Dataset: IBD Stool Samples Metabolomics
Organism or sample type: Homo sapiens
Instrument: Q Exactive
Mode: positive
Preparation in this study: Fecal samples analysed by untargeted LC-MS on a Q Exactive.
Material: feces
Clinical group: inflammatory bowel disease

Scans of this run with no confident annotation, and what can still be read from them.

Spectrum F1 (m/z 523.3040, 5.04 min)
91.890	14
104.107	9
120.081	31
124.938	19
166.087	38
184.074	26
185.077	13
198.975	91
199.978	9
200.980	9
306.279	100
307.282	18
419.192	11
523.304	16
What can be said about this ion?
Fragments with one fitting formula: 120.081 C8H10N+, 104.107 C5H14NO+. Possible markers: 120.081 (phenylalanine immonium).

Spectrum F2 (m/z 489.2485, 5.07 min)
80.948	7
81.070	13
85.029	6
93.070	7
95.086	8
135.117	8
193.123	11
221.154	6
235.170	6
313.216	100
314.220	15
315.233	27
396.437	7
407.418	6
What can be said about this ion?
Ion formula probably C27H37O8+.
Assigned peaks: 81.070 C6H9+; 85.029 C4H5O2+; 93.070 C7H9+; 95.086 C7H11+; 135.117 C10H15+; 193.123 C12H17O2+; 221.154 C14H21O2+; 235.170 C15H23O2+; 313.216 C21H29O2+; 315.233 C21H31O2+

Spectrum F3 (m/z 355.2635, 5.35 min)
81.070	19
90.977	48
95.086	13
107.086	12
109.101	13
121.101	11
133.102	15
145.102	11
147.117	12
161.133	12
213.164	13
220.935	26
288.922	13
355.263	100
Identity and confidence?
Likely formula C24H38O4 ([M+H-2H2O]+, ion C24H35O2+).
Structure candidates for C24H38O4 [M+H-2H2O]+, most likely first: Apocholic acid, CC(CCC(=O)O)C1CCC2=C3CCC4CC(O)CCC4(C)C3CC(O)C21C, p=45%; CC(CCC(=O)O)C1CCC2C3C(O)CC4=CCCCC4(C)C3CC(O)C12C, p=11%; 3alpha,7beta-Dihydroxy-5beta-chol-22-en-24-oic Acid, CC(C=CC(=O)O)C1CCC2C3C(O)CC4CC(O)CCC4(C)C3CCC12C, p=7%; something else, p=37%
Assigned peaks: 81.070 C6H9+; 95.086 C7H11+; 107.086 C8H11+; 109.101 C8H13+; 121.101 C9H13+; 133.102 C10H13+; 145.102 C11H13+; 147.117 C11H15+; 161.133 C12H17+; 213.164 C16H21+; 355.263 C24H35O2+ precursor

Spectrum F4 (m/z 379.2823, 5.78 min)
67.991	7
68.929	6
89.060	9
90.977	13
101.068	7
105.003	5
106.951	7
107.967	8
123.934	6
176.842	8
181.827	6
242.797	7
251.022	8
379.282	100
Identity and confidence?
Ion formula probably C21H40NaO4+. Another ion of the same compound would help confirm this.

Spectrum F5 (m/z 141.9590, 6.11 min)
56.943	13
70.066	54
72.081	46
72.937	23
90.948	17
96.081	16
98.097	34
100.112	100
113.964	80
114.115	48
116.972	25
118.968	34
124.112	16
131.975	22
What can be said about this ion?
Precursor loses CO to 113.964.

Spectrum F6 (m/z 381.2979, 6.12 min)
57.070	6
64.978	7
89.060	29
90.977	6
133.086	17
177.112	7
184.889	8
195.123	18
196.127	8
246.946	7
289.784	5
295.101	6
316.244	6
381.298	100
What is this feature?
Fragments with one fitting formula: 133.086 C6H13O3+, 89.060 C4H9O2+, 57.070 C4H9+. Possible markers: 133.086 (polyethylene glycol unit), 89.060 (polyethylene glycol unit).

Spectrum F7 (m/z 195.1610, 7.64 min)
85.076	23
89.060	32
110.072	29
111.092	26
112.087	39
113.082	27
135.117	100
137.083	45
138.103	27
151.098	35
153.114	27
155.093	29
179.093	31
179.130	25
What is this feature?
Ion formula probably C10H19N4+.
Assigned peaks: 85.076 C4H9N2+; 110.072 C5H8N3+ (C5H11N lost); 111.092 C6H11N2+ (C4H8N2 lost); 112.087 C5H10N3+ (C5H9N lost); 113.082 C4H9N4+ (C6H10 lost); 137.083 C6H9N4+ (C4H10 lost); 138.103 C7H12N3+ (C3H7N lost); 151.098 C7H11N4+ (C3H8 lost); 153.114 C7H13N4+ (C3H6 lost); 179.130 C9H15N4+ (CH4 lost)
